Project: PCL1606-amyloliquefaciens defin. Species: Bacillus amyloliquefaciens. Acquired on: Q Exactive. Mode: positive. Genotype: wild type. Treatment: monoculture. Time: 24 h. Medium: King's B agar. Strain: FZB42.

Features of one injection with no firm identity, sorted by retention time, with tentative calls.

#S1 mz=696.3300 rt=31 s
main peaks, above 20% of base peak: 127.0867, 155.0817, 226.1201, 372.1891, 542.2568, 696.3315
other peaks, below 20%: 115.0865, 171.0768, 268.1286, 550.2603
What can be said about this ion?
Likely formula C29H45N9O11 ([M+H]+, ion C29H46N9O11+).
Structure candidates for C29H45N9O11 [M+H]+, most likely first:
CC(NC(=O)CNC(=O)C(CCC(N)=O)NC(=O)C1CCCN1C(=O)CNC(=O)C1CC(O)CN1C(=O)C1CCCN1C(=O)CN)C(=O)O (in silico) 0.21
not listed 0.79
Peak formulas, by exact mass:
115.0865 C5H11N2O+
127.0867 C6H11N2O+
155.0817 C7H11N2O2+
171.0768 C7H11N2O3+
268.1286 C12H18N3O4+
542.2568 C22H36N7O9+
696.3315 C29H46N9O11+ precursor

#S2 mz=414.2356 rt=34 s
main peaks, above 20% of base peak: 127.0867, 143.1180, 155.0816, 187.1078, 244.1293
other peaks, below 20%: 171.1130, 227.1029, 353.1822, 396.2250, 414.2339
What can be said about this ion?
Likely CC(N)C(=O)NC(C(=O)NCC(=O)N1CCCC1C(=O)NC(C)C(=O)O)C(C)C or a close isomer (C18H31N5O6, [M+H]+). Class: Polypeptides.
Structure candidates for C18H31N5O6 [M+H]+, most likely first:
CC(N)C(=O)NC(C(=O)NCC(=O)N1CCCC1C(=O)NC(C)C(=O)O)C(C)C 0.73
not listed 0.27
Peak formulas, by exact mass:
127.0867 C6H11N2O+
143.1180 C7H15N2O+
155.0816 C7H11N2O2+
171.1130 C8H15N2O2+
187.1078 C8H15N2O3+
227.1029 C10H15N2O4+
244.1293 C10H18N3O4+
353.1822 C16H25N4O5+ loss of C2H7NO
396.2250 C18H30N5O5+ loss of H2O
414.2339 C18H32N5O6+ precursor

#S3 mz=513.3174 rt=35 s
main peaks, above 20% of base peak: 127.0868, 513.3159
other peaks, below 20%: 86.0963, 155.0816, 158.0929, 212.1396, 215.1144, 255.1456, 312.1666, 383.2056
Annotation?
Likely formula C22H40N8O6 ([M+H]+, ion C22H41N8O6+). A better scan would help confirm this.
Peak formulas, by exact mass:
86.0963 C5H12N+
127.0868 C6H11N2O+
155.0816 C7H11N2O2+
158.0929 C6H12N3O2+
212.1396 C10H18N3O2+
215.1144 C8H15N4O3+
255.1456 C11H19N4O3+
312.1666 C13H22N5O4+
513.3159 C22H41N8O6+ precursor
